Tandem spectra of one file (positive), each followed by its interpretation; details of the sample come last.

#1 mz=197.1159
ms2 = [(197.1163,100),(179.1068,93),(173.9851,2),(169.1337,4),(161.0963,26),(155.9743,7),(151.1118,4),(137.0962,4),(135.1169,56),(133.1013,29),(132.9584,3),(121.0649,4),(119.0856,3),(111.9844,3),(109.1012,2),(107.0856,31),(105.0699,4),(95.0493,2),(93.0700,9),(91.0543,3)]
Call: Best ion formula, uncertain: C9H18NaO3+. The call may need more than this one scan. Elutes at 6.4 min.

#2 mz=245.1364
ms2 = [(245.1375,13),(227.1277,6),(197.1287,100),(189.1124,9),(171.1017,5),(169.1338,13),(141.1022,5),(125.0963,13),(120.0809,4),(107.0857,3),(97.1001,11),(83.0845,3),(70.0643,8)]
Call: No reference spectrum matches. No confident formula. Small ions: 169.1338 C9H17N2O+, 141.1022 C7H13N2O+. Elutes at 6.5 min.

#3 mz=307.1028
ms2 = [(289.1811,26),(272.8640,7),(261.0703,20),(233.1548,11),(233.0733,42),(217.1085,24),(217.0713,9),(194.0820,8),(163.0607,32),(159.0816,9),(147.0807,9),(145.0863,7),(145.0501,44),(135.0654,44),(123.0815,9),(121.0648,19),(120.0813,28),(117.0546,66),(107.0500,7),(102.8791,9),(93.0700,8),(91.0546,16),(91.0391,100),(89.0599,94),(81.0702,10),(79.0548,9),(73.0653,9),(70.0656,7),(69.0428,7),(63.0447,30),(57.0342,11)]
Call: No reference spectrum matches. Candidate ion formulas, none certain: C12H19O9+, score 0.79. Under C12H19O9+: peaks explained: 217.0713 C9H13O6+, 163.0607 C6H11O5+, 159.0816 C11H11O+, 147.0807 C10H11O+, 145.0863 C7H13O3+, 145.0501 C6H9O4+, 135.0654 C5H11O4+, 123.0815 C8H11O+, 121.0648 C8H9O+, 117.0546 C5H9O3+, 107.0500 C7H7O+, 93.0700 C7H9+, 91.0546 C7H7+, 91.0391 C3H7O3+, 89.0599 C4H9O2+, 81.0702 C6H9+, 79.0548 C6H7+, 73.0653 C4H9O+, 63.0447 C2H7O2+, 57.0342 C3H5O+. Neutral losses: C6H10O5 to 145.0501. Elutes at 6.7 min.

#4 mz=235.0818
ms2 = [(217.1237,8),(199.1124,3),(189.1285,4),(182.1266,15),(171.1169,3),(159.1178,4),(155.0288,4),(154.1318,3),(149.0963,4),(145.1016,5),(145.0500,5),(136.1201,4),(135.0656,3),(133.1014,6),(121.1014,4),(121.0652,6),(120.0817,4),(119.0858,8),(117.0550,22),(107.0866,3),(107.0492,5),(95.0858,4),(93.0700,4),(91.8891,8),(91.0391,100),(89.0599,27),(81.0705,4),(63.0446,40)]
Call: Tentatively 2-[2-(2-hydroxypropanoyloxy)propanoyloxy]propanoic acid, CC(O)C(=O)OC(C)C(=O)OC(C)C(=O)O (C9H14O7, [M+H]+). Elutes at 6.7 min.
Peak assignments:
63.0446 C2H7O2+
89.0599 C4H9O2+
91.0391 C3H7O3+
93.0700 C7H9+
95.0858 C7H11+
107.0492 C7H7O+
117.0550 C5H9O3+
121.0652 C8H9O+
145.0500 C6H9O4+ (loss of C3H6O3)
Chance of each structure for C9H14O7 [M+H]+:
0.51 2-[2-(2-hydroxypropanoyloxy)propanoyloxy]propanoic acid, CC(O)C(=O)OC(C)C(=O)OC(C)C(=O)O
0.05 CC(O)C(=O)OC(=O)C(C)OC(=O)C(C)O
0.04 COC(=O)COC(=O)C(C)OC(=O)C(C)O
0.40 none of these

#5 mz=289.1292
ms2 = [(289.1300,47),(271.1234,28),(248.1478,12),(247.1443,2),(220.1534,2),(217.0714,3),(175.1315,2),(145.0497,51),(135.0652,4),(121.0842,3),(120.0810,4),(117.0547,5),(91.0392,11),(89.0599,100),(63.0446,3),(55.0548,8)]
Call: Best ion formula, uncertain: C13H21O7+. Elutes at 6.8 min.
Peak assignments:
55.0548 C4H7+
89.0599 C4H9O2+
91.0392 C3H7O3+
117.0547 C5H9O3+
135.0652 C5H11O4+
145.0497 C6H9O4+
289.1300 C13H21O7+ (precursor)

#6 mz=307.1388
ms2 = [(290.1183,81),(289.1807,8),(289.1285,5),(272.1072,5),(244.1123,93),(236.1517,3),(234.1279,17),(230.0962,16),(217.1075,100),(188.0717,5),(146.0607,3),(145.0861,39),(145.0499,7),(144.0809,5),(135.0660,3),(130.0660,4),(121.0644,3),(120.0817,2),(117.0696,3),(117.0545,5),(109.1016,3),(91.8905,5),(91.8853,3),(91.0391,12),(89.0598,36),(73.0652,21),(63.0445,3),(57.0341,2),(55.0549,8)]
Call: The ion is C13H23O8+. This scan alone may not settle the call. Elutes at 6.9 min.
Peak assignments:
55.0549 C4H7+
73.0652 C4H9O+
89.0598 C4H9O2+
91.0391 C3H7O3+
117.0545 C5H9O3+
145.0499 C6H9O4+
145.0861 C7H13O3+
217.1075 C10H17O5+ (loss of C3H6O3)
289.1285 C13H21O7+ (loss of H2O)

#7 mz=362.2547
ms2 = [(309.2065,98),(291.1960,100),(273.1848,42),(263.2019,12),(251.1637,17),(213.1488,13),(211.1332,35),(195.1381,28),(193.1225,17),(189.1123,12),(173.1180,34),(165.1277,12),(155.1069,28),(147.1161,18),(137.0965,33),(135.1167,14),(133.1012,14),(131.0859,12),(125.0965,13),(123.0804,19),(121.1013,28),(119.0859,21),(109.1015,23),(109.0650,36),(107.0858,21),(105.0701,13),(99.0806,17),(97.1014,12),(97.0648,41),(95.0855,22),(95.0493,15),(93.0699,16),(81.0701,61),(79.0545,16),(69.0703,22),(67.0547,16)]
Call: Tentatively delta14-9-PhytoF, CCC(O)C=CC(O)C1CC(O)C(CCCCCCCC(=O)O)O1 or a related isomer (C18H32O6, [M+NH4]+). Elutes at 7.5 min.
Peak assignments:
67.0547 C5H7+
69.0703 C5H9+
79.0545 C6H7+
81.0701 C6H9+
93.0699 C7H9+
95.0493 C6H7O+
95.0855 C7H11+
97.0648 C6H9O+
97.1014 C7H13+
99.0806 C6H11O+
105.0701 C8H9+
107.0858 C8H11+
109.0650 C7H9O+
109.1015 C8H13+
119.0859 C9H11+
121.1013 C9H13+
123.0804 C8H11O+
125.0965 C8H13O+
131.0859 C10H11+
133.1012 C10H13+
135.1167 C10H15+
137.0965 C9H13O+
147.1161 C11H15+
155.1069 C9H15O2+
165.1277 C11H17O+
173.1180 C9H17O3+
189.1123 C9H17O4+
193.1225 C12H17O2+
195.1381 C12H19O2+
213.1488 C12H21O3+
251.1637 C15H23O3+
273.1848 C18H25O2+ (loss of H11NO4)
291.1960 C18H27O3+ (loss of H9NO3)
309.2065 C18H29O4+ (loss of 2 H2O + NH3)
Chance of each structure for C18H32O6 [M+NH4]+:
0.13 delta14-10-PhytoF, CCC(O)C=CC1OC(C(O)CCCCCCCC(=O)O)CC1O
0.09 delta14-9-PhytoF, CCC(O)C=CC(O)C1CC(O)C(CCCCCCCC(=O)O)O1
0.04 delta10-13-PhytoF, CCC1OC(C(O)C=CC(O)CCCCCCCC(=O)O)CC1O
0.04 FA 18:2+4O, CCC(O)C1CC(O)C(C=CC(O)CCCCCCCC(=O)O)O1
0.70 none of these

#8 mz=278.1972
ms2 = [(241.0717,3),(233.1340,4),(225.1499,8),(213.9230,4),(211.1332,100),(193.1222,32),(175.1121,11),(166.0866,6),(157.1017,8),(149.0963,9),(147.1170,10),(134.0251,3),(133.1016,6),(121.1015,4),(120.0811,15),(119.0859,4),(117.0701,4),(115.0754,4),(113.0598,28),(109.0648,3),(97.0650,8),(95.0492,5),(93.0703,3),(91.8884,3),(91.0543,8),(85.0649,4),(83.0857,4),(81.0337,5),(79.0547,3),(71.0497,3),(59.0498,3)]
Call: Best ion formula, uncertain: C13H28NO5+. This scan alone may not settle the call. Elutes at 7.5 min.
Peak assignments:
81.0337 C5H5O+
91.0543 C7H7+
95.0492 C6H7O+
97.0650 C6H9O+
113.0598 C6H9O2+
117.0701 C9H9+
133.1016 C10H13+
147.1170 C11H15+
149.0963 C10H13O+
175.1121 C12H15O+
193.1222 C12H17O2+ (loss of CH11NO3)
211.1332 C12H19O3+ (loss of CH9NO2)

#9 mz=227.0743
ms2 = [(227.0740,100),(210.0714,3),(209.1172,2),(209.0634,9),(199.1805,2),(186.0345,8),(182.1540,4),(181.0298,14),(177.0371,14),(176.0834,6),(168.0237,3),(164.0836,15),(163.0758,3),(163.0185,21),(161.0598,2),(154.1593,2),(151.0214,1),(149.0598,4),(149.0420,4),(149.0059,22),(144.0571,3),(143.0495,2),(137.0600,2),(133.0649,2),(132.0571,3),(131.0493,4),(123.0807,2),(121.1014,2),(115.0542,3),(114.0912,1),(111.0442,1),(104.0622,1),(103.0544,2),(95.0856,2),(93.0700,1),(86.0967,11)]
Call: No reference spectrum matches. No confident formula. Neutral losses: H2O to 209.0634. Small ions: 137.0600 C8H9O2+, 123.0807 C8H11O+, 121.1014 C9H13+, 111.0442 C6H7O2+, 103.0544 C8H7+, 95.0856 C7H11+, 93.0700 C7H9+. Elutes at 7.6 min.

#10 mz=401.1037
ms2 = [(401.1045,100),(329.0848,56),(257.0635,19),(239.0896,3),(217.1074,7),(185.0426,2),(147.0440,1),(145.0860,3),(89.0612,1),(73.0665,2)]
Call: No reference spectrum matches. Candidate ion formulas, none certain: C19H22NaO6S+, score 0.36. Small ions: 145.0860 C7H13O3+. Elutes at 7.9 min.

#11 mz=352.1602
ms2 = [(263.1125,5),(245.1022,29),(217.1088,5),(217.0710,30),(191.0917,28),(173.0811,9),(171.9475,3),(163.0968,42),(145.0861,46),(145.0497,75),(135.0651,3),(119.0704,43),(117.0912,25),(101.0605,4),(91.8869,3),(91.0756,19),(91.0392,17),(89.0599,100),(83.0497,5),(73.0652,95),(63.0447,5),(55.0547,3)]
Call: C14H26NO9+; most likely C14H22O9 as [M+NH4]+. No structure assigned. Likely class: Carboxylic acids and derivatives. Elutes at 8.2 min.
Peak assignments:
63.0447 C2H7O2+
73.0652 C4H9O+
83.0497 C5H7O+
89.0599 C4H9O2+
91.0392 C3H7O3+
91.0756 C4H11O2+
117.0912 C6H13O2+
119.0704 C5H11O3+
145.0497 C6H9O4+
145.0861 C7H13O3+
163.0968 C7H15O4+
173.0811 C8H13O4+
191.0917 C8H15O5+
217.0710 C9H13O6+
245.1022 C11H17O6+
263.1125 C11H19O7+ (loss of C3H7NO2)
Chance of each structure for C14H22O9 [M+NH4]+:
0.28 CCOC(=O)C(C)OC(=O)C(C)OC(=O)C(C)OC(=O)C(C)O
0.06 CCOC(C)C(=O)OC(C)C(=O)OC(C)C(=O)OC(C)C(=O)O (in silico)
0.66 none of these

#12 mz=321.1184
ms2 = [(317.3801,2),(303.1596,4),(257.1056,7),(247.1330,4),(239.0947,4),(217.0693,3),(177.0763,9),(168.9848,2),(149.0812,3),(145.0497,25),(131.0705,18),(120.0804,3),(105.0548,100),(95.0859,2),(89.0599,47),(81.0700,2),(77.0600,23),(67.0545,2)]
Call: Best ion formula, uncertain: C13H21O9+. Elutes at 8.3 min.
Peak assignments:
77.0600 C3H9O2+
89.0599 C4H9O2+
105.0548 C4H9O3+
131.0705 C6H11O3+
145.0497 C6H9O4+
177.0763 C7H13O5+
Chance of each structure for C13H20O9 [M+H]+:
0.13 COC(=O)C(C)OC(=O)C(C)OC(=O)C(C)OC(=O)C(C)O (in silico)
0.87 none of these

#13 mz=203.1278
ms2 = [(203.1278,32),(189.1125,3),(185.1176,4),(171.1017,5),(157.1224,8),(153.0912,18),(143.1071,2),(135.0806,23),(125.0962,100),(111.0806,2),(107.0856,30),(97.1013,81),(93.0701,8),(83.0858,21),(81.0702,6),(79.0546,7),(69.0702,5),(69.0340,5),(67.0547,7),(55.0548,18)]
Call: Tentatively COC(=O)CCCCCCCC(=O)O (C10H18O4, [M+H]+). Elutes at 8.7 min.
Peak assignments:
55.0548 C4H7+
67.0547 C5H7+
69.0340 C4H5O+
69.0702 C5H9+
79.0546 C6H7+
81.0702 C6H9+
83.0858 C6H11+
93.0701 C7H9+
97.1013 C7H13+
107.0856 C8H11+ (loss of C2H8O4)
125.0962 C8H13O+ (loss of C2H6O3)
135.0806 C9H11O+ (loss of CH8O3)
153.0912 C9H13O2+ (loss of CH6O2)
157.1224 C9H17O2+ (loss of CH2O2)
171.1017 C9H15O3+ (loss of CH4O)
203.1278 C10H19O4+ (precursor)
Chance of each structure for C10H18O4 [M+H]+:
0.66 COC(=O)CCCCCCCC(=O)O
0.09 Sebacic acid, O=C(O)CCCCCCCCC(=O)O
0.25 none of these

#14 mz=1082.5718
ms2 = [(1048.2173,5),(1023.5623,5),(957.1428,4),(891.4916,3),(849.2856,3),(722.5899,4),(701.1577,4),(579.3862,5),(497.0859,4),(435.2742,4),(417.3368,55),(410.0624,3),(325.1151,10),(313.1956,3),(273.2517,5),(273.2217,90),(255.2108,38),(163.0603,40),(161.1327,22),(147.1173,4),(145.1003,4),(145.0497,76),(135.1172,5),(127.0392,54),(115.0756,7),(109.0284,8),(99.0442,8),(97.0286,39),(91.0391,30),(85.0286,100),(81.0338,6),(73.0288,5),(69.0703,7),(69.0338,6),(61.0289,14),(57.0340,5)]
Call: Tentatively CC1CCC2(OC1)OC1CC3C4CCC5CC(OC6OC(CO)C(OC7OC(COC8OC(CO)C(O)C(O)C8O)C(O)C(O)C7OC7OC(CO)C(O)C(O)C7O)C(O)C6O)CCC5(C)C4CCC3(C)C1C2C or a related isomer (C51H84O23, [M+NH4]+). Likely class: Steroids and steroid derivatives. Elutes at 8.7 min.
Peak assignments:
57.0340 C3H5O+
61.0289 C2H5O2+
69.0338 C4H5O+
69.0703 C5H9+
73.0288 C3H5O2+
81.0338 C5H5O+
85.0286 C4H5O2+
91.0391 C3H7O3+
97.0286 C5H5O2+
99.0442 C5H7O2+
109.0284 C6H5O2+
115.0756 C6H11O2+
127.0392 C6H7O3+
135.1172 C10H15+
145.0497 C6H9O4+
147.1173 C11H15+
161.1327 C12H17+
163.0603 C6H11O5+
255.2108 C19H27+
273.2217 C19H29O+
417.3368 C27H45O3+
435.2742 C25H39O6+

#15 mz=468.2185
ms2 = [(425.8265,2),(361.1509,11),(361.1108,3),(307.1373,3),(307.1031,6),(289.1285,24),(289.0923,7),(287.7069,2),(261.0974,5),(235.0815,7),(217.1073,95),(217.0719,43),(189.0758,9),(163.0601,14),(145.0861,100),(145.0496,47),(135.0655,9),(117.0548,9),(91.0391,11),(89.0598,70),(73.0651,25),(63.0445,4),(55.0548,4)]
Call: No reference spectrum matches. Candidate ion formulas, none certain: C18H34N3O11+, score 0.30. Small ions: 145.0861 C7H13O3+, 145.0496 C6H9O4+, 135.0655 C5H11O4+, 117.0548 C5H9O3+, 91.0391 C3H7O3+, 89.0598 C4H9O2+, 73.0651 C4H9O+. Commonly read as 89.0598 (polyethylene glycol unit), though other structures fit. Elutes at 8.9 min.

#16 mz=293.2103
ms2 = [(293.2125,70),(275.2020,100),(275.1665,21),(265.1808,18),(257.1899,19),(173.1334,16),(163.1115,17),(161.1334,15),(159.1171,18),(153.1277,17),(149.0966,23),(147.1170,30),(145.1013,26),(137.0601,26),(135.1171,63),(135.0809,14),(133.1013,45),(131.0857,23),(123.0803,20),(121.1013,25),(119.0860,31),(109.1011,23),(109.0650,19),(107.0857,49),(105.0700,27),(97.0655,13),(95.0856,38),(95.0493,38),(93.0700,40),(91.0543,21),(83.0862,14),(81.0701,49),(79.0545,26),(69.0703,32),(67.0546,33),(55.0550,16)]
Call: The ion is C18H29O3+. This scan alone may not settle the call. Elutes at 9.0 min.
Peak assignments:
55.0550 C4H7+
67.0546 C5H7+
69.0703 C5H9+
79.0545 C6H7+
81.0701 C6H9+
83.0862 C6H11+
91.0543 C7H7+
93.0700 C7H9+
95.0493 C6H7O+
95.0856 C7H11+
97.0655 C6H9O+
105.0700 C8H9+
107.0857 C8H11+
109.0650 C7H9O+
109.1011 C8H13+
119.0860 C9H11+
121.1013 C9H13+
123.0803 C8H11O+
131.0857 C10H11+
133.1013 C10H13+
135.0809 C9H11O+
135.1171 C10H15+
137.0601 C8H9O2+
145.1013 C11H13+
147.1170 C11H15+
149.0966 C10H13O+
153.1277 C10H17O+
159.1171 C12H15+
161.1334 C12H17+
163.1115 C11H15O+
173.1334 C13H17+
257.1899 C18H25O+ (loss of 2 H2O)
265.1808 C16H25O3+ (loss of C2H4)
293.2125 C18H29O3+ (precursor)

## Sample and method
Organism: Bacteroides thetaiotaomicron
Acquired on: Q Exactive
Preparation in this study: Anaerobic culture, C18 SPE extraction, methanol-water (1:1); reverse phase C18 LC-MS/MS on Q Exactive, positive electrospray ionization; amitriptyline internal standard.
Treatment: Pickles extract
Time: 0 h
Medium: PSB
Method: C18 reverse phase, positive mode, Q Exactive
Strain: VPI-5482
Extract: C18 SPE, methanol-water (1:1)
Dataset: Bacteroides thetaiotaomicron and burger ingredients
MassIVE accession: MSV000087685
